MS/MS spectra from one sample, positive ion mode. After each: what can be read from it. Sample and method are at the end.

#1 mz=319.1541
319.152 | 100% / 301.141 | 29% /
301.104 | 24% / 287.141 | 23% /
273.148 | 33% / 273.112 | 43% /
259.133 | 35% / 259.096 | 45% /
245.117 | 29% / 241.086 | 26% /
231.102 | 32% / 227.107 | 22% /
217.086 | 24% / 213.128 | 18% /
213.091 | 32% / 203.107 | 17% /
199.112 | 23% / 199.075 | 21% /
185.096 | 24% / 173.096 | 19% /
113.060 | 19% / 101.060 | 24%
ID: Ion formula C18H23O5+; adduct and structure open. Estimated probability 0.99. RT = 441 s.
Peaks:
  319.152 = C18H23O5+ (precursor)
  241.086 = C15H13O3+
  231.102 = C14H15O3+
  227.107 = C15H15O2+
  217.086 = C13H13O3+
  213.128 = C15H17O+
  213.091 = C14H13O2+
  203.107 = C13H15O2+
  199.112 = C14H15O+
  199.075 = C13H11O2+
  185.096 = C13H13O+
  173.096 = C12H13O+
  113.060 = C6H9O2+
  101.060 = C5H9O2+

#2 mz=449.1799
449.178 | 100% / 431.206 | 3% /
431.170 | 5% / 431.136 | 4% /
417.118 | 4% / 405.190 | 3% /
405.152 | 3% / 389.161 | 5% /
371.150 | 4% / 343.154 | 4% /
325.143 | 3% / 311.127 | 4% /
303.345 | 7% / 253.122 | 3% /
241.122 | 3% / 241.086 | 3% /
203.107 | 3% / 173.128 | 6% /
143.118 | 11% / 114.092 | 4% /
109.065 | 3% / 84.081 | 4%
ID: Mass differences fit H2O to 431.170, C2H4O2 to 389.161. Small ions: 114.092 C6H12NO+, 109.065 C7H9O+, 84.081 C5H10N+. Formula: undetermined. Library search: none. RT = 505 s

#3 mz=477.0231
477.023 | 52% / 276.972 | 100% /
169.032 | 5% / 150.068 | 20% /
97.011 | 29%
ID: Tentative formulas, best first: C10H23O15P2S+, score 0.09. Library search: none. RT = 409 s

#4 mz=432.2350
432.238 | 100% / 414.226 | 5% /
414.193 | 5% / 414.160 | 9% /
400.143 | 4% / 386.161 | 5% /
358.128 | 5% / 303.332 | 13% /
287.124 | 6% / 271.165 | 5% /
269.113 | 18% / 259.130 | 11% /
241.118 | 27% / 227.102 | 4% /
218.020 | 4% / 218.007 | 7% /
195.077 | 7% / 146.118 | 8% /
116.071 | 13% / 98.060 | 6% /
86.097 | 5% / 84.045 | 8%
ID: Mass differences fit H2O to 414.226. Small ions: 116.071 C5H10NO2+, 98.060 C5H8NO+, 86.097 C5H12N+, 84.045 C4H6NO+. Formula: undetermined. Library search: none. RT = 424 s

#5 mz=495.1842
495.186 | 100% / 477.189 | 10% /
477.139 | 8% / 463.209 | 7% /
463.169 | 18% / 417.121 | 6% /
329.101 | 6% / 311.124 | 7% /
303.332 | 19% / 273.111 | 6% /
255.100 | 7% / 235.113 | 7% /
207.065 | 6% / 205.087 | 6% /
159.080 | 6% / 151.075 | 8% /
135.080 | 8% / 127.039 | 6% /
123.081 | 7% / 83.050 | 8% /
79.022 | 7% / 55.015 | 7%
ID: Best ion formula, uncertain: C22H32NaO11+. Another ion of the same compound would help confirm this. Estimated probability 0.51. RT = 448 s.
Peaks:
  495.186 = C22H32NaO11+ (precursor)
  329.101 = C16H18NaO6+
  273.111 = C14H18NaO4+
  255.100 = C14H16NaO3+
  235.113 = C17H15O+
  207.065 = C11H11O4+
  205.087 = C12H13O3+
  159.080 = C11H11O+
  151.075 = C9H11O2+
  135.080 = C9H11O+
  127.039 = C6H7O3+
  123.081 = C8H11O+
  83.050 = C5H7O+
  55.015 = CH4NaO+

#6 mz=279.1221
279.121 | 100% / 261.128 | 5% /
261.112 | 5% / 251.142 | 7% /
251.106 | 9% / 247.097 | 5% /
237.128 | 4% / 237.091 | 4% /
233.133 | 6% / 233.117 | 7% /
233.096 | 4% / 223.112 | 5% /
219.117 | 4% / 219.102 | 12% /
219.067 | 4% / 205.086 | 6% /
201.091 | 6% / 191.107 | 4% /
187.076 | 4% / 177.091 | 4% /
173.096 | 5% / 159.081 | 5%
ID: Mass differences fit H2O to 261.112, CH4O to 247.097, CH2O2 to 233.117, C2H4O2 to 219.102. Formula: undetermined. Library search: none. RT = 471 s

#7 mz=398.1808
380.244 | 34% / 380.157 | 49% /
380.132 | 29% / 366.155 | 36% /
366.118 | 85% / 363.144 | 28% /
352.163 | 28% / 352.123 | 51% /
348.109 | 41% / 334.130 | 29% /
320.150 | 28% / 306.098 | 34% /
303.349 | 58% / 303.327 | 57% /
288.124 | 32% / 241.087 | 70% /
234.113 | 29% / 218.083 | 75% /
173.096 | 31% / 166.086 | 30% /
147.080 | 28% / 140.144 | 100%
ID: Mass differences fit CH4O to 366.155, H2O + NH3 to 363.144. Small ions: 140.144 C9H18N+. Formula: undetermined. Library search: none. RT = 424 s

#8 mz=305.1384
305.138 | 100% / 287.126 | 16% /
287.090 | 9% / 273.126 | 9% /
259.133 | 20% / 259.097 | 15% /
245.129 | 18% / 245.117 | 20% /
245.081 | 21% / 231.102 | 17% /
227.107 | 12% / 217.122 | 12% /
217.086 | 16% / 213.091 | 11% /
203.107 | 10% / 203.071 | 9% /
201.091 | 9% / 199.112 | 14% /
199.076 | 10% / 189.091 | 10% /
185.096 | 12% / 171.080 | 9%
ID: Ion formula C17H21O5+; adduct and structure open. Estimated probability 1.00. RT = 441 s.
Peaks:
  305.138 = C17H21O5+ (precursor)
  259.133 = C16H19O3+
  259.097 = C15H15O4+
  245.117 = C15H17O3+
  231.102 = C14H15O3+
  227.107 = C15H15O2+
  217.122 = C14H17O2+
  217.086 = C13H13O3+
  213.091 = C14H13O2+
  203.107 = C13H15O2+
  203.071 = C12H11O3+
  201.091 = C13H13O2+
  199.112 = C14H15O+
  199.076 = C13H11O2+
  189.091 = C12H13O2+
  185.096 = C13H13O+
  171.080 = C12H11O+

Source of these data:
Listed for the study as a whole: Synechococcus, environmental samples
Acquired on: Orbitrap QExactive HF
Preparation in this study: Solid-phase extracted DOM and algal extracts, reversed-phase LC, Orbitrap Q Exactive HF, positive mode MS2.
Material: marine DOM
Title: DOM Interlab-LCMS 2021 - lab15
